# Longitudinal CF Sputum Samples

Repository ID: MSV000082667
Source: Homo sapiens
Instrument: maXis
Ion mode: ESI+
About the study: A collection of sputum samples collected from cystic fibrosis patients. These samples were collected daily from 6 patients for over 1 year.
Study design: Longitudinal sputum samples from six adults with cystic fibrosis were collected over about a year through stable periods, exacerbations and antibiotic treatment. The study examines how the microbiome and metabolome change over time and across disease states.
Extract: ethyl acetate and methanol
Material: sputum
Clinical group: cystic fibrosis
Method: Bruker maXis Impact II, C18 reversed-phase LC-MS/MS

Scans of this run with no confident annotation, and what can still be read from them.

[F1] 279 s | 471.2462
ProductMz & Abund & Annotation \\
120.0799 & 100 & C8H10N+ \\
166.0848 & 43 &  \\
417.2549 & 18 &  \\
389.2743 & 16 &  \\
225.1700 & 13 &  \\
386.0200 & 13 &  \\
167.0882 & 12 &  \\
243.2044 & 12 &  \\
103.0540 & 11 & C8H7+ \\
196.1067 & 11 &  \\
371.0056 & 11 &  \\
453.2331 & 11 &  \\
400.2308 & 9 &  \\
331.0500 & 9 &  \\
Call: C24H36N2NaO6+; most likely C24H36N2O6 as [M+Na]+. No structure assigned.
Possible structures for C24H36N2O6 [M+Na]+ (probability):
CCCCCCCCCC(=O)NC(CCC(=O)NC(Cc1ccccc1)C(=O)O)C(=O)O (in silico), p=0.11
other, p=0.89

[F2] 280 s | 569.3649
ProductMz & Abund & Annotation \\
229.1542 & 100 & C11H21N2O3+ \\
229.1174 & 51 & C10H17N2O4+ \\
201.1222 & 33 & C9H17N2O3+ \\
242.1509 & 17 &  \\
440.3225 & 17 & C22H42N5O4+ loss of C5H7NO3 \\
342.1995 & 15 & C14H26N6O4+• \\
470.2598 & 14 & C21H36N5O7+ loss of C6H13N \\
456.3159 & 14 & C22H42N5O5+ loss of C5H7NO2 \\
230.1586 & 11 &  \\
555.3887 & 10 &  \\
202.1307 & 7 &  \\
129.1002 & 7 &  \\
328.2235 & 7 &  \\
228.1693 & 7 & C11H22N3O2+ \\
Call: Tentative composition C27H49N6O7+. This scan alone may not settle the call.

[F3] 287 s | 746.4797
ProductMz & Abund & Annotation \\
284.1958 & 100 & C14H26N3O3+ \\
397.2812 & 73 &  \\
185.1283 & 51 & C9H17N2O2+ \\
581.4055 & 36 &  \\
129.1036 & 31 &  \\
285.2013 & 29 &  \\
605.5559 & 28 &  \\
510.3683 & 27 & C31H48N3O3+ \\
468.3080 & 27 & C25H38N7O2+ \\
298.2126 & 26 & C15H28N3O3+ \\
184.0725 & 23 &  \\
159.0911 & 23 & C10H11N2+ \\
213.1539 & 19 &  \\
237.1195 & 16 & C7H17N4O5+ \\
Call: Tentative composition C38H64N7O8+.
Possible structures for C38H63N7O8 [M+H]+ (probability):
CCC(C)C(NC(=O)C(CC(C)C)NC(=O)C(NC(=O)C(CC(C)C)NC(=O)C(C)N)C(C)C)C(=O)NC(C)C(=O)NC(Cc1ccccc1)C(=O)O, p=0.15
other, p=0.85

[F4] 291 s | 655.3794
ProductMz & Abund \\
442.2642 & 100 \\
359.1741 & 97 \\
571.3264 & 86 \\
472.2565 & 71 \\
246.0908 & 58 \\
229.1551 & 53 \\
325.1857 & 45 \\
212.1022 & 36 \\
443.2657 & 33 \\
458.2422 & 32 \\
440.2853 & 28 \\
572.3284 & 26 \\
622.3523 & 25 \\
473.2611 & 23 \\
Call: No confident match or formula.

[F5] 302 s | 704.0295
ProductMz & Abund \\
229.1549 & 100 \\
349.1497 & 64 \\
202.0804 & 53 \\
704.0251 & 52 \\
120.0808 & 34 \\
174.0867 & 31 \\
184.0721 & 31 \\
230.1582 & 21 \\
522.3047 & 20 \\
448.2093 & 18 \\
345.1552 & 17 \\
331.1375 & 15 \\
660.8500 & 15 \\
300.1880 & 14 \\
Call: Fragments with one fitting formula: 174.0867 C6H12N3O3+, 120.0808 C8H10N+. Possible markers: 120.0808 (phenylalanine immonium).

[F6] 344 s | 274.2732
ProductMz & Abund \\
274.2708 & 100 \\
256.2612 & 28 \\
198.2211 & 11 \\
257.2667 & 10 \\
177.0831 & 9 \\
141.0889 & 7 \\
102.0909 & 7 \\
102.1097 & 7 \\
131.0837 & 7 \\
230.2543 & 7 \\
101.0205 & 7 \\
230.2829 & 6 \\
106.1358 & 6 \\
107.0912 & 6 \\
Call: Losses from the precursor: CO2 to 230.2829. Fragments with one fitting formula: 102.0909 C5H12NO+.

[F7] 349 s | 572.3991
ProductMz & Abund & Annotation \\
129.1017 & 100 & C6H13N2O+ \\
130.1044 & 26 &  \\
305.1805 & 21 & C12H25N4O5+ \\
84.0795 & 20 &  \\
572.3967 & 20 & C28H54N5O7+ precursor \\
186.1197 & 15 &  \\
483.3483 & 12 &  \\
333.1287 & 12 &  \\
456.2469 & 11 &  \\
554.3793 & 10 &  \\
274.1474 & 10 &  \\
159.0922 & 9 & C10H11N2+ \\
396.3293 & 9 &  \\
127.0919 & 9 &  \\
Call: Tentative composition C28H54N5O7+. This scan alone may not settle the call.

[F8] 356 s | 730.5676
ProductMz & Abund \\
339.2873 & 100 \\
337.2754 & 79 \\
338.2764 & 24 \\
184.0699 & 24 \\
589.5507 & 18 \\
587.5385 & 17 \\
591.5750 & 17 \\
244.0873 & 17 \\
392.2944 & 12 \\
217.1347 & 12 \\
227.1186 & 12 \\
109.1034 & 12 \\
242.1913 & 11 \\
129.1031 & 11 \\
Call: Losses from the precursor: C2H8NO4P to 589.5507.

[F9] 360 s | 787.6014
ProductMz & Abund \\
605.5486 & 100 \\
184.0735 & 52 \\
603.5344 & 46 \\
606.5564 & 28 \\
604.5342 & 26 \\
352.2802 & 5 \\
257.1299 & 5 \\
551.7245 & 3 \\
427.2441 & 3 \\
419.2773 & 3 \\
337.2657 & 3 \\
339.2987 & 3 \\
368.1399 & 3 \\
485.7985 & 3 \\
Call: The ion is C44H85NO8P+. What was isolated is the M+1 isotope of that ion.

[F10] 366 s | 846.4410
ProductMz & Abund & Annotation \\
415.2099 & 100 & C24H31O6+ \\
437.1923 & 46 &  \\
119.0855 & 42 & C9H11+ \\
281.1375 & 24 & C15H21O5+ \\
416.2144 & 20 &  \\
135.0794 & 15 & C9H11O+ \\
417.2150 & 5 &  \\
120.0873 & 4 &  \\
282.1429 & 4 &  \\
295.1171 & 3 &  \\
136.0817 & 3 &  \\
133.0670 & 3 &  \\
129.0531 & 3 &  \\
386.1927 & 2 &  \\
Call: Tentatively Austinoneol, C=C1C2(C)CC3=C(C)C4(C=CC(=O)OC4(C)C)CCC3(C)C1(C(=O)OC)C(=O)C2O or a related isomer (C24H30O6, [2M+NH4]+). This ion alone may not settle the call.

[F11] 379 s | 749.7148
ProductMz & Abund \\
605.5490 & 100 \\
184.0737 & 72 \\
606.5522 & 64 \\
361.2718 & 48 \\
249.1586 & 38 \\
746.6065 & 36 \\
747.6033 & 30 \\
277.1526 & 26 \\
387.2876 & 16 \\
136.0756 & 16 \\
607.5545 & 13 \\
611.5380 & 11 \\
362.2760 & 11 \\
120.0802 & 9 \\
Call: Fragments with one fitting formula: 136.0756 C8H10NO+, 120.0802 C8H10N+. Possible markers: 136.0756 (tyrosine immonium).

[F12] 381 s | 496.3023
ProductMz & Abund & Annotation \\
184.0736 & 100 &  \\
124.9995 & 19 & C2H6O4P+ \\
104.1076 & 12 & C5H14NO+ \\
86.0963 & 8 & C5H12N+ \\
185.0759 & 6 &  \\
87.1044 & 5 &  \\
184.1225 & 4 &  \\
253.1415 & 4 &  \\
311.2626 & 4 &  \\
355.6694 & 4 &  \\
155.0082 & 4 &  \\
294.9596 & 4 &  \\
494.3308 & 4 &  \\
105.1130 & 3 &  \\
Call: Tentatively the lipid PC 15:0 (C23H46NO8P, [M+H]+).

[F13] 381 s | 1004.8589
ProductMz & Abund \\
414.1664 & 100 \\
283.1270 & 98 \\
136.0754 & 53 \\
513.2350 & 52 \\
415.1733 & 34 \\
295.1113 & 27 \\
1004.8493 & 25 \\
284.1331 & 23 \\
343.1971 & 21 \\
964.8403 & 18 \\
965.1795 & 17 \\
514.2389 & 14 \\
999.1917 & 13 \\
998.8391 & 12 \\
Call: Tentative composition C65H114NO6+. This scan alone may not settle the call.

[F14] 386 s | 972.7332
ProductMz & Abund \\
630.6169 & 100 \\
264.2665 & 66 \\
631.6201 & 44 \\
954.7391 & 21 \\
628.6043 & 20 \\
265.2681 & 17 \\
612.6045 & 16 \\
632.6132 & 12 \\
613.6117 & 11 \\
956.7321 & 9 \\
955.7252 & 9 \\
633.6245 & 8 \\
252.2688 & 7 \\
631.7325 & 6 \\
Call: Probably Hex2Cer 42:2;O2, C54H101NO13, as [M+H]+.

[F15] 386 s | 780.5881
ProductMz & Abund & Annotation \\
184.0748 & 100 &  \\
389.3034 & 71 & C25H41O3+ \\
361.2744 & 45 &  \\
390.3106 & 31 &  \\
392.3038 & 19 &  \\
337.2736 & 16 & C21H37O3+ \\
641.5986 & 15 &  \\
388.2942 & 13 &  \\
294.3147 & 13 & C20H40N+ \\
203.1784 & 13 & C15H23+ \\
363.2833 & 12 &  \\
387.2977 & 11 &  \\
362.2766 & 11 &  \\
146.9775 & 11 &  \\
Call: Tentative composition C45H83NO7P+.

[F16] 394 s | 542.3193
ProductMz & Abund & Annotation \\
184.0725 & 100 &  \\
483.2477 & 20 & C23H41NaO7P+ loss of C3H9N \\
104.1074 & 16 & C5H14NO+ \\
484.2482 & 11 &  \\
125.0000 & 5 &  \\
86.0922 & 4 &  \\
339.2821 & 3 &  \\
185.0756 & 2 &  \\
250.1464 & 2 &  \\
542.3119 & 2 &  \\
258.1101 & 2 &  \\
Call: Tentative composition C26H50NNaO7P+. Likely class: Glycerophospholipids.

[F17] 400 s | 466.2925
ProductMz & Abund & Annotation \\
325.2721 & 100 & C20H37O3+ loss of C2H8NO4P \\
294.2745 & 15 &  \\
135.1156 & 15 & C10H15+ \\
365.2634 & 14 &  \\
121.0806 & 12 &  \\
347.1014 & 12 &  \\
326.2735 & 12 &  \\
125.0037 & 10 &  \\
95.0879 & 9 &  \\
104.1070 & 9 & C5H14NO+ \\
137.1333 & 9 &  \\
335.1926 & 9 &  \\
418.9702 & 9 &  \\
120.0773 & 8 &  \\
Call: Tentative composition C22H45NO7P+. Likely class: Glycerophospholipids.

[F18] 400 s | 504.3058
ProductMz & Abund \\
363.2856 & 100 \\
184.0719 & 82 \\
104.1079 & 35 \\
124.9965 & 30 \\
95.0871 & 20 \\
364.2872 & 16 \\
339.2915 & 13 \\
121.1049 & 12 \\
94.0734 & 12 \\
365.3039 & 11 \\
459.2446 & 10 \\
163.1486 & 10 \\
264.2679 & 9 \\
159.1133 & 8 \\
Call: The ion is C25H47NO7P+. This scan alone may not settle the call.

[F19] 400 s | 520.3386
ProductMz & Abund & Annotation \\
184.0726 & 100 &  \\
146.9849 & 24 &  \\
313.2740 & 18 & C19H37O3+ \\
459.2522 & 12 &  \\
339.2887 & 10 & C21H39O3+ loss of C5H12NO4P \\
104.1074 & 9 & C5H14NO+ \\
520.3342 & 5 & C26H51NO7P+ precursor \\
164.9873 & 5 &  \\
86.0940 & 5 &  \\
186.0777 & 4 &  \\
502.3436 & 4 &  \\
125.0013 & 4 &  \\
265.2516 & 4 &  \\
311.1031 & 3 &  \\
Call: Tentatively the lipid LPC 18:2 (C26H50NO7P, [M+H]+).

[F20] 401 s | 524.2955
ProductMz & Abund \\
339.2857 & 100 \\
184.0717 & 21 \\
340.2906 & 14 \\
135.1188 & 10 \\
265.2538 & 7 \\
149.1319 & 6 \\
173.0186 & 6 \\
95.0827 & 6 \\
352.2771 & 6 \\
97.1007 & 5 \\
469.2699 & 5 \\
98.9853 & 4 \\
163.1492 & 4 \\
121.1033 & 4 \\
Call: The ion is C24H47NO9P+. This scan alone may not settle the call.

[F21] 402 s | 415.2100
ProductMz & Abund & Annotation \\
133.0655 & 100 & C9H9O+ \\
134.0686 & 11 &  \\
105.0678 & 10 &  \\
107.0869 & 7 &  \\
79.0585 & 4 &  \\
404.3080 & 4 &  \\
339.2227 & 3 &  \\
118.9226 & 3 &  \\
197.9751 & 3 &  \\
372.0983 & 3 &  \\
137.0909 & 3 &  \\
149.1346 & 3 &  \\
151.0812 & 3 &  \\
124.9965 & 3 &  \\
Call: Tentative composition C24H31O6+.

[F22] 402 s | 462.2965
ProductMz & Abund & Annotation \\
290.2841 & 100 & C20H36N+ loss of C3H9O6P \\
308.2926 & 34 &  \\
291.2873 & 16 &  \\
444.2823 & 14 &  \\
123.1134 & 12 &  \\
388.2601 & 9 & C20H39NO4P+ loss of C3H6O2 \\
98.9838 & 8 & H4O4P+ \\
309.2907 & 8 &  \\
155.0075 & 6 &  \\
108.0872 & 5 &  \\
188.0786 & 5 &  \\
118.0864 & 5 & C5H12NO2+ \\
121.1028 & 5 &  \\
115.0328 & 5 &  \\
Call: Tentatively the lipid LPE O-18:3 (C23H44NO6P, [M+H]+). This scan alone may not settle the call.

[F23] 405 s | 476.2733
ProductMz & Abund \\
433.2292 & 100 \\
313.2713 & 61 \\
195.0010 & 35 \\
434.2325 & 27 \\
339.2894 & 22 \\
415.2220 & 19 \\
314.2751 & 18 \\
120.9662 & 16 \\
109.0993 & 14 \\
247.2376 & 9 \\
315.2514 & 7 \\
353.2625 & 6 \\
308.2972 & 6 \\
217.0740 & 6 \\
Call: The ion is C21H44NNaO7P+. This scan alone may not settle the call.

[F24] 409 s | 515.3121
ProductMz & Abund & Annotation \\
459.2488 & 100 & C28H36NaO4+ loss of C4H8 \\
104.1068 & 18 &  \\
515.3171 & 7 & C32H44NaO4+ precursor \\
313.2730 & 6 & C19H37O3+ \\
460.2456 & 6 &  \\
478.2596 & 4 &  \\
414.1378 & 3 &  \\
149.1316 & 3 &  \\
222.1341 & 3 &  \\
105.1105 & 3 &  \\
140.0717 & 3 &  \\
338.6501 & 3 &  \\
106.1080 & 3 &  \\
179.9864 & 3 &  \\
Call: Tentative composition C32H44NaO4+.

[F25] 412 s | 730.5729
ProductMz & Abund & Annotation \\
339.2874 & 100 &  \\
337.2735 & 72 & C21H37O3+ \\
184.0724 & 60 &  \\
392.2913 & 27 & C20H43NO4P+ \\
340.2893 & 20 &  \\
307.2960 & 15 &  \\
338.2772 & 12 &  \\
589.5612 & 11 &  \\
590.5594 & 9 &  \\
155.0102 & 8 & C3H8O5P+ \\
121.1042 & 8 &  \\
587.5440 & 8 &  \\
393.2939 & 7 &  \\
263.2355 & 7 & C18H31O+ \\
Call: The ion is C41H81NO7P+. Likely class: Glycerophospholipids.

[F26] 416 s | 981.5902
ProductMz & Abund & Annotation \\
504.3382 & 100 &  \\
502.2841 & 81 &  \\
544.3340 & 68 &  \\
482.3581 & 46 &  \\
522.3494 & 34 &  \\
503.2983 & 28 &  \\
483.3637 & 22 &  \\
505.3465 & 21 &  \\
438.2924 & 19 &  \\
104.1063 & 16 & C5H14NO+ \\
545.3323 & 14 &  \\
441.2434 & 14 &  \\
480.3009 & 11 &  \\
445.2655 & 11 &  \\
Call: Tentative composition C46H92N2NaO14P2+. This ion alone may not settle the call.

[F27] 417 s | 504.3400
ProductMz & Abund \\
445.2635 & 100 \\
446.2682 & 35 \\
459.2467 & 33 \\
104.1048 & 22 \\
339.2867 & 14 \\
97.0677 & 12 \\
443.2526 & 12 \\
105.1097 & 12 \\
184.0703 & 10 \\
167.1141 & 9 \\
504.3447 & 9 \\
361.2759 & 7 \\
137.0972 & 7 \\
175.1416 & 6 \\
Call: The ion is C24H52NNaO6P+. This scan alone may not settle the call. Much of the strong signal is not assigned to this ion.

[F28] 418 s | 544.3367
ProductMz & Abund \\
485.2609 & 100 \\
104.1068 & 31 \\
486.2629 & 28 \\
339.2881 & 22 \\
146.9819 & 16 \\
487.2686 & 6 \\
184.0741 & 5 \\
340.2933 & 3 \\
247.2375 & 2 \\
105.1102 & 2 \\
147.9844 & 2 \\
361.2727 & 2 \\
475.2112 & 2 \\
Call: The ion is C26H52NNaO7P+.

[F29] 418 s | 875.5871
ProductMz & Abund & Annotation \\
438.2973 & 100 & C21H45NO6P+ \\
184.0720 & 18 &  \\
439.2976 & 15 &  \\
284.2921 & 13 &  \\
420.2826 & 9 &  \\
544.3298 & 7 &  \\
266.2806 & 7 &  \\
104.1055 & 6 &  \\
267.2879 & 5 &  \\
395.2486 & 4 &  \\
440.3045 & 4 &  \\
421.2856 & 3 &  \\
285.2962 & 3 &  \\
523.3582 & 3 &  \\
Call: Tentative composition C42H89N2O12P2+. This ion alone may not settle the call.
